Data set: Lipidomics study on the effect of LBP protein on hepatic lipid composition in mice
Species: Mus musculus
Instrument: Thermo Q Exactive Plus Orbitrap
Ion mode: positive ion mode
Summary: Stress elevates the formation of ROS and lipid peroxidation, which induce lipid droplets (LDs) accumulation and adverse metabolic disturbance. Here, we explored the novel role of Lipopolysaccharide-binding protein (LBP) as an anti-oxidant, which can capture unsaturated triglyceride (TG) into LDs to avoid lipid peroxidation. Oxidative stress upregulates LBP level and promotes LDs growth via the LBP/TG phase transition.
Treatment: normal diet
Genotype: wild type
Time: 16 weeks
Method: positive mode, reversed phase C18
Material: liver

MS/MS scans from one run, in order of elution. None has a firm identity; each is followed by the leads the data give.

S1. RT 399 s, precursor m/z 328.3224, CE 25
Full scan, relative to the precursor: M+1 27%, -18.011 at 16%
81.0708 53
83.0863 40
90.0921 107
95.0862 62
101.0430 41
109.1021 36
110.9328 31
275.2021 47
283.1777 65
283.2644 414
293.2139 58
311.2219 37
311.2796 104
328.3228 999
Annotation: The ion is C20H42NO2+.

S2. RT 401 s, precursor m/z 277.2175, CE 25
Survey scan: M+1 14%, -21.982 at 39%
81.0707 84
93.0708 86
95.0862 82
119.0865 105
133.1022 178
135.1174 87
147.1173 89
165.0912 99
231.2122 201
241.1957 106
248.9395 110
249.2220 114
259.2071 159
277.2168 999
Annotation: Neutral losses: H2O to 259.2071, CH2O2 to 231.2122. Fragments with one fitting formula: 135.1174 C10H15+, 133.1022 C10H13+, 119.0865 C9H11+, 95.0862 C7H11+, 93.0708 C7H9+, 81.0707 C6H9+. Formula: undetermined. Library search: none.

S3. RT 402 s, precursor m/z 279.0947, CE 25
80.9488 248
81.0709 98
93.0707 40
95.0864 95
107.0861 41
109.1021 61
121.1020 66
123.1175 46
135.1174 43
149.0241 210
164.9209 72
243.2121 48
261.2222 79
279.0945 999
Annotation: Ion formula probably C18H16OP+. A better scan would help confirm this. The spectrum may be mixed.

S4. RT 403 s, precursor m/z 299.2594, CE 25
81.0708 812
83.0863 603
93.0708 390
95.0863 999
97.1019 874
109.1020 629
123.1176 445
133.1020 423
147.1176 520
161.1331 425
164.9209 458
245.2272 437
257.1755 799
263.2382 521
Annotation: Ion C18H35O3+, likely [M+H]+ of C18H34O3; structure open. Estimated probability 0.75. The spectrum may be mixed.
Peaks: 81.0708: C6H9+; 83.0863: C6H11+; 93.0708: C7H9+; 95.0863: C7H11+; 97.1019: C7H13+; 109.1020: C8H13+ loss of C10H22O3; 123.1176: C9H15+ loss of C9H20O3; 133.1020: C10H13+ loss of C8H22O3; 147.1176: C11H15+ loss of C7H20O3; 161.1331: C12H17+ loss of C6H18O3; 263.2382: C18H31O+ loss of 2 H2O
Structure candidates for C18H34O3 [M+H]+, most likely first: FA 18:1+1O, CCCCCCCCC1OC1CCCCCCCC(=O)O (0.11); 10-Oxooctadecanoic acid, CCCCCCCCC(=O)CCCCCCCCC(=O)O (0.05); 12-Oxooctadecanoic acid, CCCCCCC(=O)CCCCCCCCCCC(=O)O (0.04); something else (0.80)

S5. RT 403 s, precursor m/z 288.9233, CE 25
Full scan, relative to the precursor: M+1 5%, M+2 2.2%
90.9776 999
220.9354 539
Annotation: Likely inorganic or metal-containing ion. Estimated probability 0.65.

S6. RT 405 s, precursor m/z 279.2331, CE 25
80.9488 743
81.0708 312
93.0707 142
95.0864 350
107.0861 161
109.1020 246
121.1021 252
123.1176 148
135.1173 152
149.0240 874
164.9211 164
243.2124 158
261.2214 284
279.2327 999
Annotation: The ion is C18H31O2+. The spectrum may be mixed.

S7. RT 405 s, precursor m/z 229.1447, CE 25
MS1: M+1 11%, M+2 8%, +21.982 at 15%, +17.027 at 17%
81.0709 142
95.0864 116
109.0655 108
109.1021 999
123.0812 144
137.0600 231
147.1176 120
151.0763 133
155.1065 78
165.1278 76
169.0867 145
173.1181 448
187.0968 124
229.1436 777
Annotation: Ranked ion formulas (unconfirmed): C12H21O4+, score 0.78. Top candidate: [M+H]+ of C12H20O4. Under C12H21O4+: fragment formulas: 173.1181 C9H17O3+, 169.0867 C9H13O3+, 165.1278 C11H17O+, 151.0763 C9H11O2+, 147.1176 C11H15+, 123.0812 C8H11O+, 109.1021 C8H13+, 109.0655 C7H9O+, 95.0864 C7H11+, 81.0709 C6H9+. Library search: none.

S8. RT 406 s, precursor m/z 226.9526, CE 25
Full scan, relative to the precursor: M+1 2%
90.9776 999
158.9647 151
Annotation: Probably not a sample metabolite as such: salt cluster ion, C3HO4F3Na3+. Estimated probability 0.97.

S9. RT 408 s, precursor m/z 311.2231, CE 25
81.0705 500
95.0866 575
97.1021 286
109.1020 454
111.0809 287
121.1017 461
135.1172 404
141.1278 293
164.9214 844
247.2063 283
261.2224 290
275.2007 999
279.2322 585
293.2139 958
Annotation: The ion is C18H31O4+. Estimated probability 0.97. The spectrum may be mixed.
Peaks: 81.0705: C6H9+; 95.0866: C7H11+; 97.1021: C7H13+; 109.1020: C8H13+; 111.0809: C7H11O+; 121.1017: C9H13+ loss of C9H18O4; 135.1172: C10H15+ loss of C8H16O4; 141.1278: C9H17O+ loss of C9H14O3; 293.2139: C18H29O3+ loss of H2O

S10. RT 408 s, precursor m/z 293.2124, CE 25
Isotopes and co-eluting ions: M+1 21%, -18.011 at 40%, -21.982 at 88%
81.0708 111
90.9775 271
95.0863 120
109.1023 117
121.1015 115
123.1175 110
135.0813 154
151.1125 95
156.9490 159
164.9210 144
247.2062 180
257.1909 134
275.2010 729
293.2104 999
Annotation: Fragments with one fitting formula: 135.0813 C9H11O+, 123.1175 C9H15+, 109.1023 C8H13+, 95.0863 C7H11+, 81.0708 C6H9+. Formula: undetermined. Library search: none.

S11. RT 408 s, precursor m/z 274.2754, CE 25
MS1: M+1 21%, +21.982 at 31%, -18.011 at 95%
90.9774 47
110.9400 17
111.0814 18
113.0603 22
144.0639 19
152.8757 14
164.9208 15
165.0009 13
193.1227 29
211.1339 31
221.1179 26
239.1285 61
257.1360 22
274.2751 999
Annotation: Ion formula probably C16H36NO2+.

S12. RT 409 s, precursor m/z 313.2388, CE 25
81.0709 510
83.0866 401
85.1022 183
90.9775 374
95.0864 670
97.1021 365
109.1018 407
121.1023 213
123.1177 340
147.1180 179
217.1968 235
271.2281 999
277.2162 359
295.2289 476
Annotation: The ion is C18H33O4+. Estimated probability 0.98. The spectrum may be mixed.
Peaks: 81.0709: C6H9+; 83.0866: C6H11+; 85.1022: C6H13+; 95.0864: C7H11+; 97.1021: C7H13+; 109.1018: C8H13+; 121.1023: C9H13+ loss of C9H20O4; 123.1177: C9H15+ loss of C9H18O4; 147.1180: C11H15+ loss of C7H18O4; 217.1968: C16H25+ loss of C2H8O4; 295.2289: C18H31O3+ loss of H2O

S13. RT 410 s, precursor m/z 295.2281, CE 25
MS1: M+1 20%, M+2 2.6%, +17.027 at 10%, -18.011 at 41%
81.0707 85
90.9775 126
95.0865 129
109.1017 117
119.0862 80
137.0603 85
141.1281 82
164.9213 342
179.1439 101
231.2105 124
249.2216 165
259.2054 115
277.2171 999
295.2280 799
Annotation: The ion is C18H31O3+.

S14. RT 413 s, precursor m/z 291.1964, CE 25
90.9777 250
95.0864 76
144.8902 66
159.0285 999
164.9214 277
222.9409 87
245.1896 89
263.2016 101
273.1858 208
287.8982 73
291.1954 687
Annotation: Fragments with one fitting formula: 95.0864 C7H11+. Formula: undetermined. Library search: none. The spectrum may be mixed.

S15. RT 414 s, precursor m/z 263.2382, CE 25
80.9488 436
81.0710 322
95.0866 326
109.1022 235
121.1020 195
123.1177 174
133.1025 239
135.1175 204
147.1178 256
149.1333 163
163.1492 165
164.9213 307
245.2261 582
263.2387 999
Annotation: The ion is C18H31O+. Estimated probability 1.00. The spectrum may be mixed.
Peaks: 81.0710: C6H9+ loss of C12H22O; 95.0866: C7H11+ loss of C11H20O; 109.1022: C8H13+ loss of C10H18O; 121.1020: C9H13+ loss of C9H18O; 123.1177: C9H15+ loss of C9H16O; 133.1025: C10H13+ loss of C8H18O; 135.1175: C10H15+ loss of C8H16O; 147.1178: C11H15+ loss of C7H16O; 149.1333: C11H17+ loss of C7H14O; 163.1492: C12H19+ loss of C6H12O; 263.2387: precursor
